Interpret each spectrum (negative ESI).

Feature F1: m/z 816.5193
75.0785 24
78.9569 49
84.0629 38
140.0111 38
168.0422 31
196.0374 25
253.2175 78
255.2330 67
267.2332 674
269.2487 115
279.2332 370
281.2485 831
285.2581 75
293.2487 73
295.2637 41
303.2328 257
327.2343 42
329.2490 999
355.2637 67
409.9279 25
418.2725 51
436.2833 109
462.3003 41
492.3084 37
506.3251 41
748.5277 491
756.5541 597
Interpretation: Tentatively the lipid PE O-38:6 (C43H76NO7P, [M-H+HCOONa]-). Another ion of the same compound would help confirm this. (p = 0.65) The spectrum may be mixed. It comes off at 9.2 min. Collision energy 25.

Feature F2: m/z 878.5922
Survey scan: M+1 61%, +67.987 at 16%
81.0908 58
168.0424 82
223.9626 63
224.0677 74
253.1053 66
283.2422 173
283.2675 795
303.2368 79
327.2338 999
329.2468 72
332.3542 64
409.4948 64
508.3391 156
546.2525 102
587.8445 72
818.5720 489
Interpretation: Mass differences fit C2H4O2 to 818.5720. Tentatively the lipid PC 40:6 (C48H84NO8P, [M+HCOO]-). A better scan would help confirm this. (p = 0.67). It comes off at 9.3 min. Collision energy 25.

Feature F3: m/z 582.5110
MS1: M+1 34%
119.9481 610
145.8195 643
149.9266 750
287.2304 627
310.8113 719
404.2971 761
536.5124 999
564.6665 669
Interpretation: Tentative composition C35H68NO5-. Some main peaks are unassigned, so the spectrum may be mixed. It comes off at 9.4 min. Collision energy 25.

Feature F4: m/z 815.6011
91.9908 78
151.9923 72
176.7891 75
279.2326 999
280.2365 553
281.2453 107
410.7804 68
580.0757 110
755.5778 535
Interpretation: Tentative composition C45H85NO9P-. What was isolated is the M+1 isotope of that ion. It comes off at 9.4 min. Collision energy 25.

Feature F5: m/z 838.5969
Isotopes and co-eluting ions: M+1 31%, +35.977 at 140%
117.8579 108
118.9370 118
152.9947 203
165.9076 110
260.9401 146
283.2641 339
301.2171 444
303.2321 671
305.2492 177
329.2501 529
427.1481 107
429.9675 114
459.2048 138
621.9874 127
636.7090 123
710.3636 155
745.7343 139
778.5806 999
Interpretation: The ion is C47H85NO9P-. A better scan would help confirm this. It comes off at 9.4 min. Collision energy 25.

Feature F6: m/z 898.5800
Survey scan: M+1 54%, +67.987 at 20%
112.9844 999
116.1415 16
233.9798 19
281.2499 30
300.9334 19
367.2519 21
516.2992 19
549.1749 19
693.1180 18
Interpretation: The ion is C46H86NNaO12P-. Another ion of the same compound would help confirm this. It comes off at 9.5 min. Collision energy 25.

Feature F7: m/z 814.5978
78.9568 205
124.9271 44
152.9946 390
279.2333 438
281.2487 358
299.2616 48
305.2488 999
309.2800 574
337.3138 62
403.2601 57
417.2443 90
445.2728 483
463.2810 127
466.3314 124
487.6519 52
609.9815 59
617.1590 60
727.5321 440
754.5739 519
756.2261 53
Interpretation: Tentatively the lipid PC O-36:3 (C44H84NO7P, [M+HCOO]-). (p = 0.53) The spectrum may be mixed. It comes off at 9.5 min. Collision energy 25.

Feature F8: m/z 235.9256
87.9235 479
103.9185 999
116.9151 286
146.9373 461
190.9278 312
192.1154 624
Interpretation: Reads as inorganic or metal-containing ion. (p = 0.80). It comes off at 9.5 min. Collision energy 25.

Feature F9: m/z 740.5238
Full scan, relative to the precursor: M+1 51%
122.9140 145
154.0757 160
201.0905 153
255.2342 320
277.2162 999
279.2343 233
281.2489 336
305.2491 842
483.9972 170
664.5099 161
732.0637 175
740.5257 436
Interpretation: The ion is C41H75NO8P-. It comes off at 9.6 min. Collision energy 25.

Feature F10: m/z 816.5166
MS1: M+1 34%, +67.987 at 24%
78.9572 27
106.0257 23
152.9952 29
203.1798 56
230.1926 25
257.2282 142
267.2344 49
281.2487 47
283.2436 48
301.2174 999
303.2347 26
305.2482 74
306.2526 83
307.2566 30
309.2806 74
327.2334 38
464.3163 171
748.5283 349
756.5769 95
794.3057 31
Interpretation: Probably PE O-38:6, C43H76NO7P, as [M-H+HCOONa]-. Another ion of the same compound would help confirm this. (p = 0.90). It comes off at 9.6 min. Collision energy 25.

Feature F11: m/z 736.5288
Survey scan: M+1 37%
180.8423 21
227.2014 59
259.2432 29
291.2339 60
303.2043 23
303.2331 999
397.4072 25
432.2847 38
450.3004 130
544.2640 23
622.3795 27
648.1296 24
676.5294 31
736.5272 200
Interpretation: Tentative composition C42H75NO7P-. It comes off at 9.6 min. Collision energy 25.

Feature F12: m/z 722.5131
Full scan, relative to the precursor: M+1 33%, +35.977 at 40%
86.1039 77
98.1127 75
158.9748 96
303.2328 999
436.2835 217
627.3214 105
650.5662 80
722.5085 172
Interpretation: [M-H]- of PE O-36:5, C41H74NO7P. A better scan would help confirm this. (p = 0.92). It comes off at 9.7 min. Collision energy 25.

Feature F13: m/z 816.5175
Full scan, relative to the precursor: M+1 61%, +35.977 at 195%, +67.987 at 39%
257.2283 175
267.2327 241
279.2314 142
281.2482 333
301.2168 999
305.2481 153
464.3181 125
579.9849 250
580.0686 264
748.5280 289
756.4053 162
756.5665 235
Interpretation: Probably PE O-38:6, C43H76NO7P, as [M-H+HCOONa]-. Another ion of the same compound would help confirm this. (p = 0.85). It comes off at 9.7 min. Collision energy 25.

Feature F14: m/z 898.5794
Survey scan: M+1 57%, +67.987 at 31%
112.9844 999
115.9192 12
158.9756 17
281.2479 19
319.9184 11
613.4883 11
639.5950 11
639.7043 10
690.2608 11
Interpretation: The ion is C46H86NNaO12P-. Another ion of the same compound would help confirm this. It comes off at 9.8 min. Collision energy 25.

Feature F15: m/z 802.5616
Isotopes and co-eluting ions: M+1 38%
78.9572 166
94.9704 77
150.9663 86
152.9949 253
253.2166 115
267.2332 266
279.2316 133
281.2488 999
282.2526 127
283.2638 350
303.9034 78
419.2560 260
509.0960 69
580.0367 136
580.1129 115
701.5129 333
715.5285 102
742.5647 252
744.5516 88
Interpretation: C43H81NO10P-; most likely C43H82NO10P as [M-H]-. No structure assigned. Likely class: Glycerophospholipids. (p = 0.91). It comes off at 9.8 min. Collision energy 25.
Chance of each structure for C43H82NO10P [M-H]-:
  CCCCCCCCC=CCCCCCCCC(=O)OC(COC(=O)CCCCCCCCCCCCCCCCC)COP(=O)(O)OCCNCC(=O)O 0.30
  CCCCCCCCC=CCCCCCCCC(=O)OC(COC(=O)CCCCCCCCCCCCCCCCC)COP(=O)(O)OCC(NC)C(=O)O 0.04
  PT(18:0/18:1(9Z)), CCCCCCCCC=CCCCCCCCC(=O)OC(COC(=O)CCCCCCCCCCCCCCCCC)COP(=O)(O)OC(C)C(N)C(=O)O 0.03
  other 0.63

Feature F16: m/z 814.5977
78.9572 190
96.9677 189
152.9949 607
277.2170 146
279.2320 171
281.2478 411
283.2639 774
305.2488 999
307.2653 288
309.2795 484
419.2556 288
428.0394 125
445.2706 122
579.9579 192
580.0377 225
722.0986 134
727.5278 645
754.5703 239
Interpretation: Tentatively the lipid PC O-36:3 (C44H84NO7P, [M+HCOO]-). (p = 0.52) The spectrum may be mixed. It comes off at 9.8 min. Collision energy 25.

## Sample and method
Organism: Homo sapiens
Acquired on: Thermo Q Exactive Orbitrap
Study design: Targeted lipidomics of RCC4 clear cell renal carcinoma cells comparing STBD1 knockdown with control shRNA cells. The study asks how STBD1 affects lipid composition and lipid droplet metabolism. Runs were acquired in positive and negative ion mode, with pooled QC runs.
This injection: genotype: STBD1 knockdown (shSTBD1); material: renal cancer cells; method: negative ion mode; extract: methanol-chloroform lipid extraction; medium: DMEM with 10% fetal bovine serum; strain: RCC4
Title: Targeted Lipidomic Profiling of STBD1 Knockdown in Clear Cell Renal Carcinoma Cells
